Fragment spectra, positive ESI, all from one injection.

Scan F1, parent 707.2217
Large: 365.100; 366.103
Small: 110.078; 141.074; 219.140; 221.138 [C10H21O5+]; 263.143; 317.189; 335.055; 337.693; 346.714; 349.058; 367.103; 375.190; 375.871; 392.978; 394.983; 413.113; 416.247; 416.916; 420.244; 421.320; 438.518; 473.274; 487.277; 623.841; 673.140; 707.215 [C24H44NaO22+ (precursor)]
Assignment: Tentative composition C24H44NaO22+. Confidence 0.59. Retention time: 4.7 min.

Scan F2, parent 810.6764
Large: 145.123 [C8H17O2+]; 217.180 [C12H25O3+]; 289.238; 361.300; 434.353; 793.640 [C44H89O11+ (loss of NH3)]; 810.665 [C44H92NO11+ (precursor)]
Small: 127.112 [C8H15O+]; 146.124; 173.159; 208.133 [C12H18NO2+]; 218.186; 233.180; 255.231 [C16H31O2+]; 256.236; 290.237; 323.119; 337.105; 362.284; 365.136; 433.353; 437.319; 505.412 [C28H57O7+]; 506.422; 587.303; 649.521 [C36H73O9+]; 657.366; 794.652
Assignment: Tentative composition C44H92NO11+. Confidence 0.58. Retention time: 8.8 min.

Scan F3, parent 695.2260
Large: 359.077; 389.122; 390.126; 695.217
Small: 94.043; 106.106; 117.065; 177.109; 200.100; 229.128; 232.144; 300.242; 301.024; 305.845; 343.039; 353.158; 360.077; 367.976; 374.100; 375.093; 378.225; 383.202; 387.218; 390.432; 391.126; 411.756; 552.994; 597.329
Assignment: Tentative composition C34H40NaO14+. This ion alone may not settle the call. Confidence 0.50. Retention time: 3.6 min.

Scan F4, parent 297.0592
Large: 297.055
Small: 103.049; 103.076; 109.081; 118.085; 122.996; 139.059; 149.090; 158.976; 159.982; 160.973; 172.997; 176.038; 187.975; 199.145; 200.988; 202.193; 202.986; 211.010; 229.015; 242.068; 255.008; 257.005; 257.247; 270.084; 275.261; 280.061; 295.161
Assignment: imazalil, C=CCOC(Cn1ccnc1)c1ccc(Cl)cc1Cl; C14H14Cl2N2O, [M+H]+. No standard was run. Retention time: 3.8 min.

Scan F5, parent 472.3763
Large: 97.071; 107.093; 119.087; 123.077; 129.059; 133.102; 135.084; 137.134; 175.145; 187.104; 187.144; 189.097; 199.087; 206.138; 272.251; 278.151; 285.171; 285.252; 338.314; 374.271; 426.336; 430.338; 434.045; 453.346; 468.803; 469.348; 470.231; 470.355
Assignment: Tentative composition C30H50NO3+. This ion alone may not settle the call. Retention time: 7.7 min.

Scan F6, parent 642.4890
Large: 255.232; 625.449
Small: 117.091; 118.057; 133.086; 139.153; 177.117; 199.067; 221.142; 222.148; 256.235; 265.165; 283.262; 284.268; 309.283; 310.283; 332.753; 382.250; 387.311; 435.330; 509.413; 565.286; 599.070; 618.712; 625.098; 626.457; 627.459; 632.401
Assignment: Tentative composition C33H69O11+. The selected precursor is its M+1 isotope peak. Confidence 0.51. Retention time: 6.9 min.

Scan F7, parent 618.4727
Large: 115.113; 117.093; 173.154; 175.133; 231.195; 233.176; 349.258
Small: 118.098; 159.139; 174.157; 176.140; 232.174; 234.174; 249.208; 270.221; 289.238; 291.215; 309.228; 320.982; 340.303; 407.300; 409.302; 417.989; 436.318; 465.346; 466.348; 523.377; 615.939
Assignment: Tentative composition C34H66NO8+. The selected precursor is its M+2 isotope peak. Confidence 0.53. Retention time: 9.1 min.

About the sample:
Organism: Homo sapiens
MS platform: maXis
Sample metadata: material: skin swab
Dataset: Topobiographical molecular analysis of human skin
